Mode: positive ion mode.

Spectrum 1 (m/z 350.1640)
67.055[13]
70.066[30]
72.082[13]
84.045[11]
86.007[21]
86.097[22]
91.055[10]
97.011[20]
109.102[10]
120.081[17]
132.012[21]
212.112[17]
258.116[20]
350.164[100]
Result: Ion C15H28NO6S+, likely [M+H]+ of C15H27NO6S; structure open. A better scan would help confirm this. Estimated probability 0.82. tR 137 s.
Chance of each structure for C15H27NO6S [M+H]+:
  0.17 O=C(CCCCCCCC1NC(C(=O)O)CS1)OCC(O)CO (in silico)
  0.83 something else

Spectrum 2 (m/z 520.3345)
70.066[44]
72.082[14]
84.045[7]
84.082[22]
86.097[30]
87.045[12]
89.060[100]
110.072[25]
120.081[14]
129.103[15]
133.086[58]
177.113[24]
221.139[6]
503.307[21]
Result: Fragments: 503.307 C22H47O12+, 221.139 C10H21O5+, 177.113 C8H17O4+, 133.086 C6H13O3+, 89.060 C4H9O2+, 87.045 C4H7O2+. Ion formula probably C22H50NO12+. Class: Organooxygen compounds. Estimated probability 0.81. tR 138 s.

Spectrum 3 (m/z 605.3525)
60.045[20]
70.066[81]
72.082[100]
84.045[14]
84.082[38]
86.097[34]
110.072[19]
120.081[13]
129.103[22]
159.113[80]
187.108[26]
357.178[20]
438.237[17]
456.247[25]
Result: Assigned ions: 159.113 C7H15N2O2+, 72.082 C4H10N+, 70.066 C4H8N+. Ion C26H49N6O10+, likely [M+H]+ of C26H48N6O10; structure open. Estimated probability 0.85. tR 138 s.

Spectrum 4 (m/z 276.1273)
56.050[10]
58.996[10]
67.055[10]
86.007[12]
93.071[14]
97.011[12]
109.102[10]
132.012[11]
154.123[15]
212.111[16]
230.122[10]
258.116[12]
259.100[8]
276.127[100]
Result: Fragments: 212.111 C11H18NOS+, 154.123 C9H16NO+. Tentatively 2-(7-carboxyheptyl)-1,3-thiazolidine-4-carboxylic acid, O=C(O)CCCCCCCC1NC(C(=O)O)CS1 (C12H21NO4S, [M+H]+). Class: Carboxylic acids and derivatives. Estimated probability 0.63. tR 138 s.
Chance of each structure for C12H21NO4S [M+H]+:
  0.63 2-(7-carboxyheptyl)-1,3-thiazolidine-4-carboxylic acid, O=C(O)CCCCCCCC1NC(C(=O)O)CS1
  0.37 something else

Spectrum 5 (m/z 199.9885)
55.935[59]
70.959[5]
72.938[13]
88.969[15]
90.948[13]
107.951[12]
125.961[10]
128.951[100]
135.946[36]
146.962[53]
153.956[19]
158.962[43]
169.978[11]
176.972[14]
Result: Reads as inorganic or metal-containing ion. Estimated probability 0.80. tR 139 s.

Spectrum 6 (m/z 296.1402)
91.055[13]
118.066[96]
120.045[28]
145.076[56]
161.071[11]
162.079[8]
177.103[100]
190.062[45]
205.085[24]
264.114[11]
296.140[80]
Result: Ranked ion formulas (unconfirmed): C17H18N3O2+ (score 0.78, explains 98%). Top candidate: [M+H]+ of C17H17N3O2. If C17H18N3O2+: fragment formulas: 190.062 C9H8N3O2+, 177.103 C10H13N2O+, 145.076 C9H9N2+, 118.066 C8H8N+. tR 139 s.

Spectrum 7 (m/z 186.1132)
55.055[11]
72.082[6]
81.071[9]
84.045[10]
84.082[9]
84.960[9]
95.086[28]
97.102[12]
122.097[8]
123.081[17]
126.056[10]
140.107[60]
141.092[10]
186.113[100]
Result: Main product ions: 140.107 C8H14NO+, 95.086 C7H11+. Ion formula probably C9H16NO3+. Estimated probability 0.88. tR 141 s.

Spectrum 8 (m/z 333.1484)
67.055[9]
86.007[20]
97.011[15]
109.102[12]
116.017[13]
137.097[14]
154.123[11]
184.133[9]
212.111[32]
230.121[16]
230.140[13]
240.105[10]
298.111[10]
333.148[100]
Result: Main product ions: 212.111 C11H18NOS+, 137.097 C9H13O+, 97.011 C5H5S+, 86.007 C3H4NS+. Ion C14H25N2O5S+, likely [M+H]+ of C14H24N2O5S; structure open. Class: Carboxylic acids and derivatives. Estimated probability 0.89. tR 141 s.
Chance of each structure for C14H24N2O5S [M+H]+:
  0.17 O=C(O)CCCCCCCC1NC(C(=O)NCC(=O)O)CS1 (in silico)
  0.83 something else

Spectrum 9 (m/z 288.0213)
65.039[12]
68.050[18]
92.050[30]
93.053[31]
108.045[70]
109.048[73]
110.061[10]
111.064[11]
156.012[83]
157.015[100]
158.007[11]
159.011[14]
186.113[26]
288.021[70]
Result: Main product ions: 156.012 C6H6NO2S+, 110.061 C6H8NO+, 108.045 C6H6NO+, 92.050 C6H6N+, 68.050 C4H6N+, 65.039 C5H5+. Composition C10H11ClN3O3S+; not identified further. Estimated probability 0.92. tR 142 s.

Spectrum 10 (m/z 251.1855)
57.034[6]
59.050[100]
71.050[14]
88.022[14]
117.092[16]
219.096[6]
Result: Fragments: 117.092 C6H13O2+, 71.050 C4H7O+, 59.050 C3H7O+, 57.034 C3H5O+. Ion C12H27O5+, likely [M+H]+ of C12H26O5; structure open. Class: Organooxygen compounds. Estimated probability 0.84. tR 142 s.
Chance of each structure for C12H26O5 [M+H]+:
  0.32 Tetrapropylene glycol, CC(O)COC(C)COC(C)COC(C)CO
  0.06 CC(O)COC(C)COCC(C)OCC(C)O
  0.05 CC(O)COCC(C)OC(C)COCC(C)O
  0.04 3-[3-[3-(3-hydroxypropoxy)propoxy]propoxy]propan-1-ol, OCCCOCCCOCCCOCCCO
  0.03 1-[2-[2-(2-hydroxypropoxy)propoxy]propoxy]propan-2-ol, CC(O)COCC(C)OCC(C)OCC(C)O
  0.50 something else

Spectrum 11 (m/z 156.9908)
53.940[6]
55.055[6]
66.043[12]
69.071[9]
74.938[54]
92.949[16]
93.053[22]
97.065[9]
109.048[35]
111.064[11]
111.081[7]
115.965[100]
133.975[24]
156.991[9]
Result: Reads as inorganic or metal-containing ion. Estimated probability 0.80. tR 143 s.

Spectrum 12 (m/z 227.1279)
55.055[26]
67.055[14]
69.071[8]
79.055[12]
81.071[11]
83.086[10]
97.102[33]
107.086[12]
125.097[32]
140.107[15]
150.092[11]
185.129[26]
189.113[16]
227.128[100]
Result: Fragment formulas: 125.097 C8H13O+, 97.102 C7H13+. Ion C12H19O4+, likely [M+H]+ of C12H18O4; structure open. Estimated probability 0.86. tR 143 s.
Chance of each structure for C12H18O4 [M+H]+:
  0.15 C#CCOC(=O)CCCCCCCC(=O)O (in silico)
  0.85 something else

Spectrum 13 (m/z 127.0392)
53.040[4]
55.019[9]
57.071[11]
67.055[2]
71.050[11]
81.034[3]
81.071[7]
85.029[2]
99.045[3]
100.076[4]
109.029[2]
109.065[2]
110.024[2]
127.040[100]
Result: Fragments: 71.050 C4H7O+, 55.019 C3H3O+, 53.040 C4H5+. Composition C6H7O3+; not identified further. tR 144 s.

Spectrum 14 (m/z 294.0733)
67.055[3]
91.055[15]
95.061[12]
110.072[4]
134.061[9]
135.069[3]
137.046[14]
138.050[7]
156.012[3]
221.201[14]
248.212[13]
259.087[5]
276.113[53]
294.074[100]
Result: Low-mass fragments fit 110.072 C5H8N3+, 95.061 C5H7N2+, 91.055 C7H7+, 67.055 C5H7+. tR 145 s.

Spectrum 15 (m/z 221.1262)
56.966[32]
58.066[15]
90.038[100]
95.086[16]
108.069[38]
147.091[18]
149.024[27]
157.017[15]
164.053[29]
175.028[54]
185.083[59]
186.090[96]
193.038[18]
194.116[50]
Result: Neutral losses: HCN to 194.116, H2O + NH3 to 186.090. Low-mass fragments fit 95.086 C7H11+, 58.066 C3H8N+. tR 145 s.

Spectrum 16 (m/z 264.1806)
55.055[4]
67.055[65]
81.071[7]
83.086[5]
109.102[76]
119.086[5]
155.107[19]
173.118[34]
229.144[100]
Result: Main product ions: 229.144 C12H21O4+, 173.118 C9H17O3+, 109.102 C8H13+, 67.055 C5H7+. Tentatively the lipid MG 9:1;O (C12H22O5, [M+NH4]+). Estimated probability 0.56. tR 146 s.

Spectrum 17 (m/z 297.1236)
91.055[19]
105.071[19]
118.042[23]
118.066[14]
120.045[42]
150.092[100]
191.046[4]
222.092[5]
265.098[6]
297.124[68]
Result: Peaks explained: 150.092 C9H12NO+, 120.045 C7H6NO+, 105.071 C8H9+. Ion C17H17N2O3+, likely [M+H]+ of C17H16N2O3; structure open. Estimated probability 0.85. tR 147 s.

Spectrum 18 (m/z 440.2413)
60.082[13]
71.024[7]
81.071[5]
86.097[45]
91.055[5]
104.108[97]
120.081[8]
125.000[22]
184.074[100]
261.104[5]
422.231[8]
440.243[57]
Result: Peaks explained: 184.074 C5H15NO4P+, 125.000 C2H6O4P+, 120.081 C8H10N+, 104.108 C5H14NO+, 86.097 C5H12N+, 60.082 C3H10N+. Tentatively the lipid PC 11:0 (C19H38NO8P, [M+H]+). Estimated probability 0.94. tR 147 s.

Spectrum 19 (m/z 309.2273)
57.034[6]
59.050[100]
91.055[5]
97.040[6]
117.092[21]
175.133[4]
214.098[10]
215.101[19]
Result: Ion C15H33O6+, likely [M+H]+ of C15H32O6; structure open. A better scan would help confirm this. Estimated probability 0.84. tR 148 s.
Chance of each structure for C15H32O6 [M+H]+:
  0.30 PPG (5), CC(O)COC(C)COC(C)COC(C)COC(C)CO
  0.19 CC(O)COC(C)COCC(C)OCC(C)OCC(C)O
  0.04 CC(O)COCC(C)OC(C)COCC(C)OC(C)CO
  0.47 something else

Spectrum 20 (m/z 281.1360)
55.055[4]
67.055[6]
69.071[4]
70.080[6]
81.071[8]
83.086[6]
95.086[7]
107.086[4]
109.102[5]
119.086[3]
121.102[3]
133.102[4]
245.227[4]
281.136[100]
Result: Ion formula probably C13H22NaO5+. Estimated probability 0.54. tR 149 s.

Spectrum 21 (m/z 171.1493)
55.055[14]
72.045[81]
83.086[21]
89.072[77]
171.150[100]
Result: Peaks explained: 89.072 C3H9N2O+, 83.086 C6H11+, 72.045 C3H6NO+, 55.055 C4H7+. Tentatively 3-Cyclohexyl-1,1-dimethylurea, CN(C)C(=O)NC1CCCCC1 (C9H18N2O, [M+H]+). Estimated probability 0.55. tR 150 s.
Chance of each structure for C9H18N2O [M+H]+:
  0.55 3-Cyclohexyl-1,1-dimethylurea, CN(C)C(=O)NC1CCCCC1
  0.45 something else

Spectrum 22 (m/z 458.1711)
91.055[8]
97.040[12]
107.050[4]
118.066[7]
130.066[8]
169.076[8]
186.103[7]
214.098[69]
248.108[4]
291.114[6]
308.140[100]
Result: Assigned ions: 308.140 C18H18N3O2+, 214.098 C12H12N3O+, 97.040 C4H5N2O+, 91.055 C7H7+. Ion formula probably C26H24N3O5+. Estimated probability 0.64. tR 150 s.

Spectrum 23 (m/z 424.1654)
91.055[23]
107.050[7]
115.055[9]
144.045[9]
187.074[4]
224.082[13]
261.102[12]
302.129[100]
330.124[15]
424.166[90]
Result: Low-mass fragments fit 115.055 C9H7+, 107.050 C7H7O+, 91.055 C7H7+. tR 151 s.

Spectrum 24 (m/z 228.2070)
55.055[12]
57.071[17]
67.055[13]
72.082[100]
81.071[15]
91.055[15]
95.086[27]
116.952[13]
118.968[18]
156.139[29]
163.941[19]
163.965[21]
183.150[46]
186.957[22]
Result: Composition C12H26N3O+; not identified further. A better scan would help confirm this. Estimated probability 0.94. tR 153 s.

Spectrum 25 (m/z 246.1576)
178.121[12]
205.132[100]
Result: Ion formula probably C12H21N3NaO+. Another ion of the same compound would help confirm this. Estimated probability 0.71. tR 153 s.

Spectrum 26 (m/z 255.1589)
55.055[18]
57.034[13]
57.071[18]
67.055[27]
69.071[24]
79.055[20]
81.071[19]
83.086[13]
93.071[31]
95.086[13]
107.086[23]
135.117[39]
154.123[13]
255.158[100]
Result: Low-mass fragments fit 135.117 C10H15+, 107.086 C8H11+, 93.071 C7H9+, 81.071 C6H9+, 79.055 C6H7+, 69.071 C5H9+, 67.055 C5H7+, 57.071 C4H9+. tR 154 s.

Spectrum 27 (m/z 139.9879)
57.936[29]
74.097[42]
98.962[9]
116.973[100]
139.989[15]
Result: Reads as inorganic or metal-containing ion. A better scan would help confirm this. Estimated probability 0.78. tR 154 s.

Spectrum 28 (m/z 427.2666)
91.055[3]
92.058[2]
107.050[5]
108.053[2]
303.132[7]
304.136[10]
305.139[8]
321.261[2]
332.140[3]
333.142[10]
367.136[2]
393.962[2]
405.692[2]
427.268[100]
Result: Composition C21H40NaO7+; not identified further. Another ion of the same compound would help confirm this. tR 154 s.

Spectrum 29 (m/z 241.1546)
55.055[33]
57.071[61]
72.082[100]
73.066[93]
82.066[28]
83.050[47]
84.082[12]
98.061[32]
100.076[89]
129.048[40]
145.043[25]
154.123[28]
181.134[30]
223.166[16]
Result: Fragments: 73.066 C4H9O+, 72.082 C4H10N+. Ion formula probably C12H21N2O3+. Estimated probability 0.88. tR 156 s.

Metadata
Organism or sample type: Mus musculus
MS platform: Q Exactive Plus
Study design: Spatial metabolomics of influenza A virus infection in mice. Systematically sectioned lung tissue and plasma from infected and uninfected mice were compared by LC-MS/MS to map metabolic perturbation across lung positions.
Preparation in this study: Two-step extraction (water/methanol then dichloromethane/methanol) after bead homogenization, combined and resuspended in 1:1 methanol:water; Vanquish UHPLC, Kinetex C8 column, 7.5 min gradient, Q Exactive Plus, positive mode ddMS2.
Treatment: uninfected control
Material: lung tissue
Latitude and longitude as deposited: 35.19 N, 97.44 W
Health: healthy
Method: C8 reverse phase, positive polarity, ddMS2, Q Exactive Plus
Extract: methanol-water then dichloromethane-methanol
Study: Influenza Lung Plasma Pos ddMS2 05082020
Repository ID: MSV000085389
